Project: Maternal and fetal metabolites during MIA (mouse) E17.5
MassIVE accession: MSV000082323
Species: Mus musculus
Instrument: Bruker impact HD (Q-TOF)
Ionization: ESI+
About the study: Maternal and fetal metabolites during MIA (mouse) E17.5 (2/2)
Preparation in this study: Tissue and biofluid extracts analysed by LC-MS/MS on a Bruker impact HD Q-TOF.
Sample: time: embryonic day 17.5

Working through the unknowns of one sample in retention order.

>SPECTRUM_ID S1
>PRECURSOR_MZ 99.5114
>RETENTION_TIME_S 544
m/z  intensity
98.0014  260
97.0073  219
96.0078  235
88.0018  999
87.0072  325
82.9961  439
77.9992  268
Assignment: Unassigned.

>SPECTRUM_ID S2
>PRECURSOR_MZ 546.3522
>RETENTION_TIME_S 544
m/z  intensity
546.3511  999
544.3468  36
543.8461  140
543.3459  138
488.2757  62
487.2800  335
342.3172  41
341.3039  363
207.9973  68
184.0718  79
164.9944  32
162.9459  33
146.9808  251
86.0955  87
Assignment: A weak lead: LPC 18:0, C26H54NO7P, [M+Na]+.
Peaks:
86.0955 C5H12N+
146.9808 C2H5NaO4P+
207.9973 C3H8NNaO6P+
341.3039 C21H41O3+

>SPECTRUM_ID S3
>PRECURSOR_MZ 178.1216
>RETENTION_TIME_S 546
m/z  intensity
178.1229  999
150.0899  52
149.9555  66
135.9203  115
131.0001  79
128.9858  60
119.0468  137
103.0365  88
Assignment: Tentative composition C11H16NO+. A better scan would help confirm this.

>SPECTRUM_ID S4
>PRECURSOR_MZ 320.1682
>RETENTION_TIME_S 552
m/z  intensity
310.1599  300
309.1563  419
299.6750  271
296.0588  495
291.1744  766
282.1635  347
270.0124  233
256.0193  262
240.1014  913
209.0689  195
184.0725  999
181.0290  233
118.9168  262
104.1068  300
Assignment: Fragments with one fitting formula: 104.1068 C5H14NO+.

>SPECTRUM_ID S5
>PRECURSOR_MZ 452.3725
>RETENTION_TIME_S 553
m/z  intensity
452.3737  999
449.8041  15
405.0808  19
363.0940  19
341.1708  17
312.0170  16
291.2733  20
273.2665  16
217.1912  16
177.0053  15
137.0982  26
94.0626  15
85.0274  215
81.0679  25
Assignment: Tentative composition C27H50NO4+.
Peaks:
85.0274 C4H5O2+
452.3737 precursor

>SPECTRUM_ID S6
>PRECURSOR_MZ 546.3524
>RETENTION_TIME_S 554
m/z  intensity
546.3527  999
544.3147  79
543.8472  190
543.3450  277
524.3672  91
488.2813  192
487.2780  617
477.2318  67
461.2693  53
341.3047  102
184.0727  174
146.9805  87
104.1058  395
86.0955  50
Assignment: Likely the lipid LPC 18:0 (C26H54NO7P, [M+Na]+).
Peaks:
86.0955 C5H12N+
104.1058 C5H14NO+
146.9805 C2H5NaO4P+
341.3047 C21H41O3+
487.2780 C23H45NaO7P+ (loss of C3H9N)
546.3527 precursor

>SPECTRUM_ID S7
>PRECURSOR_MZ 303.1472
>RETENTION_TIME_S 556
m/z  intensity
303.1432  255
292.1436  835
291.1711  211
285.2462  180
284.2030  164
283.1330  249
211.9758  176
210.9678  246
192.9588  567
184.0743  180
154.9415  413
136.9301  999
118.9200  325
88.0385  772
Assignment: Fragments with one fitting formula: 88.0385 C3H6NO2+.

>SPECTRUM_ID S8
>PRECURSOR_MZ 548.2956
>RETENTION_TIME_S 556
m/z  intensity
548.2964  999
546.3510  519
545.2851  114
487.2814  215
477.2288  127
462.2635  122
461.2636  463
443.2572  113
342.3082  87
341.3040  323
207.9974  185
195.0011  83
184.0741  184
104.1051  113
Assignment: Ion formula C24H48NNaO9P+; adduct and structure open.

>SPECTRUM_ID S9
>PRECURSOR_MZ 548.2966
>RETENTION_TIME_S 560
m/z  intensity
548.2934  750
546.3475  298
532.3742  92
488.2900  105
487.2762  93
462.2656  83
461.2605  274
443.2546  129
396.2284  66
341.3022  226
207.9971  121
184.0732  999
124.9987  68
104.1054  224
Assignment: Tentative composition C24H48NNaO9P+.
Peaks:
207.9971 C3H8NNaO6P+
341.3022 C21H41O3+
396.2284 C21H35NO4P+
443.2546 C23H40O6P+
461.2605 C21H43NaO7P+ (loss of C3H5NO2)
487.2762 C23H45NaO7P+ (loss of CH3NO2)
548.2934 precursor

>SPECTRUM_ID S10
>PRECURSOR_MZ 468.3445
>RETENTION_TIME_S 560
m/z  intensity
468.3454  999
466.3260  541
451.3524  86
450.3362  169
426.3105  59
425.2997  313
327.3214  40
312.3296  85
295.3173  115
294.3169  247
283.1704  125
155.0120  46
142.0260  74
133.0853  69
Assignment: Ion formula C23H51NO6P+; adduct and structure open. A better scan would help confirm this.

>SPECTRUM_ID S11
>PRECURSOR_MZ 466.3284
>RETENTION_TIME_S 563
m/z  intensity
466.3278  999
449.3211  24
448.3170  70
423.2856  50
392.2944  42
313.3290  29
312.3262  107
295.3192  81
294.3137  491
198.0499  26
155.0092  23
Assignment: A weak lead: LPE O-18:1, C23H48NO6P, [M+H]+. A better scan would help confirm this.
Peaks:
155.0092 C3H8O5P+
294.3137 C20H40N+
423.2856 C21H44O6P+ (loss of C2H5N)
448.3170 C23H47NO5P+ (loss of H2O)
466.3278 precursor

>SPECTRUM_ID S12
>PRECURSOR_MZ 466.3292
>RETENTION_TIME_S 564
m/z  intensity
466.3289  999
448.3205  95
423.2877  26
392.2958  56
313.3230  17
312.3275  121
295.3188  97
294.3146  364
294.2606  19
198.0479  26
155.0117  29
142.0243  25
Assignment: Ion formula C23H49NO6P+; adduct and structure open. A better scan would help confirm this.

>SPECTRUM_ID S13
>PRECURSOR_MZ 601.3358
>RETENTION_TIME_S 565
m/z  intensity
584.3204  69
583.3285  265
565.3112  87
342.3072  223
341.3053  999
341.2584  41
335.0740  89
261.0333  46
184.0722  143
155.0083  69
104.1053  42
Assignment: Ion formula C27H54O12P+; adduct and structure open. A better scan would help confirm this.

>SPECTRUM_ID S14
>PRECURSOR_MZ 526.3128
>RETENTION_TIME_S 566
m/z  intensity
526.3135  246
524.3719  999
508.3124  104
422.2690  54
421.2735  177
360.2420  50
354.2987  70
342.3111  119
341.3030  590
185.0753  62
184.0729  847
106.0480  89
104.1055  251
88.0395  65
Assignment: Ion formula C24H49NO9P+; adduct and structure open. A better scan would help confirm this.
Peaks:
88.0395 C3H6NO2+
104.1055 C5H14NO+
184.0729 C5H15NO4P+
341.3030 C21H41O3+
354.2987 C21H40NO3+
526.3135 precursor

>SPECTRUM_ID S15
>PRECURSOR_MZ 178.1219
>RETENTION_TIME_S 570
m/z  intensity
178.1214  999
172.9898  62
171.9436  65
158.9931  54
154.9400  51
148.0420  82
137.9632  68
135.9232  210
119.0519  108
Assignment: Tentative composition C11H16NO+. A better scan would help confirm this.

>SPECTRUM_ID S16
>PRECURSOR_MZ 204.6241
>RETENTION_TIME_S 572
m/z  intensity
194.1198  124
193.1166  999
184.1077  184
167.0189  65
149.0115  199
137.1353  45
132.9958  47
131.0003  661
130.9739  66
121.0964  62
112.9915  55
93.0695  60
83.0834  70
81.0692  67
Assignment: No annotation.

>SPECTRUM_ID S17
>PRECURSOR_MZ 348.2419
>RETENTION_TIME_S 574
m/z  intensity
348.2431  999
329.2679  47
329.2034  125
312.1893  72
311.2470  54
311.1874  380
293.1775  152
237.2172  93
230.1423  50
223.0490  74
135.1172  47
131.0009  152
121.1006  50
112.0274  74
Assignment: Fragments with one fitting formula: 121.1006 C9H13+.

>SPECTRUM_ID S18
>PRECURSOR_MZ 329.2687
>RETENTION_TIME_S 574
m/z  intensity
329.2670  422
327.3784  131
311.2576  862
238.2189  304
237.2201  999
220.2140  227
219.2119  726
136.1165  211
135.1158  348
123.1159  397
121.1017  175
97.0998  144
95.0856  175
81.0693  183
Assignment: A weak lead: MG 16:1, C19H36O4, [M+H]+.
Peaks:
81.0693 C6H9+
95.0856 C7H11+
97.0998 C7H13+
123.1159 C9H15+
135.1158 C10H15+
237.2201 C16H29O+ (loss of C3H8O3)
311.2576 C19H35O3+ (loss of H2O)
329.2670 precursor

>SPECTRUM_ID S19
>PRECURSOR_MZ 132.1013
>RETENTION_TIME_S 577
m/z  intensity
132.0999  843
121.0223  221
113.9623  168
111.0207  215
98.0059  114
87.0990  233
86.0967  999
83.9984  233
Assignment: Ion formula C6H14NO2+; adduct and structure open. A better scan would help confirm this.

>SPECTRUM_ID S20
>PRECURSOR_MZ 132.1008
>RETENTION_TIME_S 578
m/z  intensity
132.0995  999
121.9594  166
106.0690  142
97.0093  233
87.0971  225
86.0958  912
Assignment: Losses from the precursor: CH2O2 to 86.0958. Fragments with one fitting formula: 86.0958 C5H12N+.

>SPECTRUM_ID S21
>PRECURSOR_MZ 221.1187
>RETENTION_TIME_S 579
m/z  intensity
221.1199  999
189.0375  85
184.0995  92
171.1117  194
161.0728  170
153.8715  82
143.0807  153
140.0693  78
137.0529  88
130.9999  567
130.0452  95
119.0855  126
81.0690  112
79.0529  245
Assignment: Fragments with one fitting formula: 119.0855 C9H11+.

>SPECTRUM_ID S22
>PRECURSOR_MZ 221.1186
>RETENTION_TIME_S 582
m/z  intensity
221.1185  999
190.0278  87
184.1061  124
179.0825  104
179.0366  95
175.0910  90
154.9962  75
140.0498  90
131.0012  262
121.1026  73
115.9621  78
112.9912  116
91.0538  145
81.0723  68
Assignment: Fragments with one fitting formula: 91.0538 C7H7+.

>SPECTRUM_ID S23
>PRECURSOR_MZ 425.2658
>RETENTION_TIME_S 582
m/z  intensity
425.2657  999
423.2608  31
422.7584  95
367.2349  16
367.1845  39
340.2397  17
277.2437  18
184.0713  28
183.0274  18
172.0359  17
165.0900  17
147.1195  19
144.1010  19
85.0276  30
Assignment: Ion formula C25H38NaO4+; adduct and structure open. Another ion of the same compound would help confirm this.

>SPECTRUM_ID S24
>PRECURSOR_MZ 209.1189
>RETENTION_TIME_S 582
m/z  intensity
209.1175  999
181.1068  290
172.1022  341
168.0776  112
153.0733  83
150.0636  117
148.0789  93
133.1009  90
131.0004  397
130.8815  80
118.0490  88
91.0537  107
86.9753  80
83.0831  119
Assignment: Fragments with one fitting formula: 133.1009 C10H13+.

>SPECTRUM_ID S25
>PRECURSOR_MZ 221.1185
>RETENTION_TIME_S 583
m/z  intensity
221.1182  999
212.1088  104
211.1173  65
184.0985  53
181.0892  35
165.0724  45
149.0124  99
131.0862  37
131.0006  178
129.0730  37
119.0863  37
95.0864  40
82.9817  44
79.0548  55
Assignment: No annotation.

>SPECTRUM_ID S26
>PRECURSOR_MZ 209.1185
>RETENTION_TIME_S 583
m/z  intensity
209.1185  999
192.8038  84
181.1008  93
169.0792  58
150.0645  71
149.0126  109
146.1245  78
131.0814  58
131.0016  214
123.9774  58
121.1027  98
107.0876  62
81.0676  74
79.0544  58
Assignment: Fragments with one fitting formula: 79.0544 C6H7+.

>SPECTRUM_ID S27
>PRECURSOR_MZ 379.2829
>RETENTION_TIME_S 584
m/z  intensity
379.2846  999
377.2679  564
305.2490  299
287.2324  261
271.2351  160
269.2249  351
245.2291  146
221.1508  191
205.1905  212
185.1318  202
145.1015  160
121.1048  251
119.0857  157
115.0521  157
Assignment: Ion formula C23H39O4+; adduct and structure open.

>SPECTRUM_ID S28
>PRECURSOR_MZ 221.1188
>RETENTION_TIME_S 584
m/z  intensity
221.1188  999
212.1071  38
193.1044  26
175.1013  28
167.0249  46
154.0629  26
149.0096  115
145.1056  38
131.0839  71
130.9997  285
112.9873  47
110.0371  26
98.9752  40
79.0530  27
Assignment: Unknown.

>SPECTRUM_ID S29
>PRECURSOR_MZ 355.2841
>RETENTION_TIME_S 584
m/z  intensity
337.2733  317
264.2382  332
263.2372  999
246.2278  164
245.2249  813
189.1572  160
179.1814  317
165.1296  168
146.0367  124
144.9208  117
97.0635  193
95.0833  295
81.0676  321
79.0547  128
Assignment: Ion formula C21H39O4+; adduct and structure open.
